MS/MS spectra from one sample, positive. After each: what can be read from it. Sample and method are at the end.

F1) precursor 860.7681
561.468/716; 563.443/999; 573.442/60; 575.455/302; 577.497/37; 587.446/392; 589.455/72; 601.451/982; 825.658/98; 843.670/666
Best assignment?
Ion formula probably C54H102NO6+. A better scan would help confirm this. Much of the strong signal is not assigned to this ion. tR 27.4 min.

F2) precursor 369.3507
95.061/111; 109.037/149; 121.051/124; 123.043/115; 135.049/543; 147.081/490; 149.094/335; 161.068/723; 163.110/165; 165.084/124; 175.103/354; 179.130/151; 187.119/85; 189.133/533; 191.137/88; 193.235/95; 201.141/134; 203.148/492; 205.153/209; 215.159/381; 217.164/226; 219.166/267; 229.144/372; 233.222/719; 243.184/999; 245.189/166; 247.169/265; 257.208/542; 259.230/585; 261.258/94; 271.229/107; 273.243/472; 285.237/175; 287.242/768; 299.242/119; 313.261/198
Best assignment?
Ion formula probably C27H45+. A better scan would help confirm this. Much of the strong signal is not assigned to this ion. tR 27.5 min.

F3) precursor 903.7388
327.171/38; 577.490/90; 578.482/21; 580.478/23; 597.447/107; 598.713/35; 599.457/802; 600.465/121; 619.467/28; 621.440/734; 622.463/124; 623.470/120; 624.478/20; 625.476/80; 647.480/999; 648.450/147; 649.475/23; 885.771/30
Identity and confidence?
Ion formula probably C57H100NaO6+. A better scan would help confirm this. Much of the strong signal is not assigned to this ion. tR 27.5 min.

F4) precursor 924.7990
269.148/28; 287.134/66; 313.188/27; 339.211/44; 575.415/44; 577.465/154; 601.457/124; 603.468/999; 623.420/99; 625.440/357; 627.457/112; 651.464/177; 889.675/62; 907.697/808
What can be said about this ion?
Composition C59H106NO6+; not identified further. A better scan would help confirm this. Much of the strong signal is not assigned to this ion. tR 27.5 min.

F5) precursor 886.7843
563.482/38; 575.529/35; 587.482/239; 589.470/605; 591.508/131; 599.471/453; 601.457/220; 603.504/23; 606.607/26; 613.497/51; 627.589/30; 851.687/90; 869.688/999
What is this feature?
Ion formula probably C56H104NO6+. Much of the strong signal is not assigned to this ion. tR 27.5 min.

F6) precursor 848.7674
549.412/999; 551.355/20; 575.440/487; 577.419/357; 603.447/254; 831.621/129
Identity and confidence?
Composition C53H102NO6+; not identified further. A better scan would help confirm this. Much of the strong signal is not assigned to this ion. tR 27.5 min.

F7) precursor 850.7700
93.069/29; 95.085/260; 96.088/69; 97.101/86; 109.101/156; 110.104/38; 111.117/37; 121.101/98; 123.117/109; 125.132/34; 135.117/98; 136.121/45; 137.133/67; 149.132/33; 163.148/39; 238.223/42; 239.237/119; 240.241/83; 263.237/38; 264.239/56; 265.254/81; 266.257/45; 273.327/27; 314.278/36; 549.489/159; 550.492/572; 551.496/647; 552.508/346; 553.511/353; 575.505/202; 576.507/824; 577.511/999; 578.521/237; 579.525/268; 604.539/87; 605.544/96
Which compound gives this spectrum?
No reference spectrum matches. Formula: undetermined. Small ions: 137.133 C10H17+, 135.117 C10H15+, 123.117 C9H15+, 121.101 C9H13+, 109.101 C8H13+, 97.101 C7H13+, 95.085 C7H11+. tR 27.6 min.

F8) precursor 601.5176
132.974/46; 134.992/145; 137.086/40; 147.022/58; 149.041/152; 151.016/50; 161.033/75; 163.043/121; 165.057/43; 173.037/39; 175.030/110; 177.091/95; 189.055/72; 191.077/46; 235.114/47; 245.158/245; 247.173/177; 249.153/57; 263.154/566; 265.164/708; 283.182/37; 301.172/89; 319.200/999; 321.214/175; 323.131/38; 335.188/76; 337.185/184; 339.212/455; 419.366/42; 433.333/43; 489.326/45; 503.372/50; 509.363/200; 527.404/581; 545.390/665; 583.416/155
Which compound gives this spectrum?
Ion formula probably C39H69O4+. A better scan would help confirm this. Much of the strong signal is not assigned to this ion. tR 27.6 min.

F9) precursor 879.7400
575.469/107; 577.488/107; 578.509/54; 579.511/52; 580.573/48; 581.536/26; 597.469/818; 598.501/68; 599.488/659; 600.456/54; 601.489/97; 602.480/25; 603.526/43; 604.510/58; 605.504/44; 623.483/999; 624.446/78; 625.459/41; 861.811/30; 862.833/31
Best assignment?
Composition C55H100NaO6+; not identified further. A better scan would help confirm this. Much of the strong signal is not assigned to this ion. tR 27.6 min.

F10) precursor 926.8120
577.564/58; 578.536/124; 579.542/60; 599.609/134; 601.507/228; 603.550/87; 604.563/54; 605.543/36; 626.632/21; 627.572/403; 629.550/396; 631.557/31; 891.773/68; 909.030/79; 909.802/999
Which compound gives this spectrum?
Composition C59H108NO6+; not identified further. A better scan would help confirm this. tR 27.6 min.

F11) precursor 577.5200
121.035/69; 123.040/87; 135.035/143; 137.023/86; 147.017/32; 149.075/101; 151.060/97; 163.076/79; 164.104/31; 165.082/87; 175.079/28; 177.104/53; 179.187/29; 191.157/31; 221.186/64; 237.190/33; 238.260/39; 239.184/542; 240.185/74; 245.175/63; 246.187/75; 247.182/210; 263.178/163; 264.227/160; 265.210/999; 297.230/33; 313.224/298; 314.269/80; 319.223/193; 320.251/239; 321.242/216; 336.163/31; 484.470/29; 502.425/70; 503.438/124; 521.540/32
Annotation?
Composition C37H69O4+; not identified further. A better scan would help confirm this. Much of the strong signal is not assigned to this ion. tR 27.7 min.

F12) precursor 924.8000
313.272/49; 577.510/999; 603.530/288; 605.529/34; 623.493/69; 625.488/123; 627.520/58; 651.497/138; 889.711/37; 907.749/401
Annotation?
Composition C59H106NO6+; not identified further. A better scan would help confirm this. tR 27.7 min.

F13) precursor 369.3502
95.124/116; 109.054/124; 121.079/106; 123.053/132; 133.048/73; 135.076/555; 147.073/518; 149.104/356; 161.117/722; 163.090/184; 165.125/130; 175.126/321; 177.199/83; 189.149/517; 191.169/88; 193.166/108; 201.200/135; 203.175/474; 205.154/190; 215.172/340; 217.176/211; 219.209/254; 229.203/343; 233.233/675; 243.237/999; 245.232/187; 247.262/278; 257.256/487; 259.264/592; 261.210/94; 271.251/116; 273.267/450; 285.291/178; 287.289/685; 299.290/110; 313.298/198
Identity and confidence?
Ion formula probably C27H45+. A better scan would help confirm this. Much of the strong signal is not assigned to this ion. tR 27.7 min.

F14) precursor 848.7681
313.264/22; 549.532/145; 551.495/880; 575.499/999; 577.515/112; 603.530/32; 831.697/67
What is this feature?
Composition C53H102NO6+; not identified further. A better scan would help confirm this. tR 27.7 min.

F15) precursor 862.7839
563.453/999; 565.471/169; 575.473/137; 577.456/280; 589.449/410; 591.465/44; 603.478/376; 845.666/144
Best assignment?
Composition C54H104NO6+; not identified further. A better scan would help confirm this. Much of the strong signal is not assigned to this ion. tR 27.8 min.

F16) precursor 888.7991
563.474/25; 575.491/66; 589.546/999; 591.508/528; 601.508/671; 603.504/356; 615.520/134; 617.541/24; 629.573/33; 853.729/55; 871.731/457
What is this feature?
Ion formula probably C56H106NO6+. tR 27.8 min.

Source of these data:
Organism or sample type: Homo sapiens
Acquired on: LTQ Velos ETD
Run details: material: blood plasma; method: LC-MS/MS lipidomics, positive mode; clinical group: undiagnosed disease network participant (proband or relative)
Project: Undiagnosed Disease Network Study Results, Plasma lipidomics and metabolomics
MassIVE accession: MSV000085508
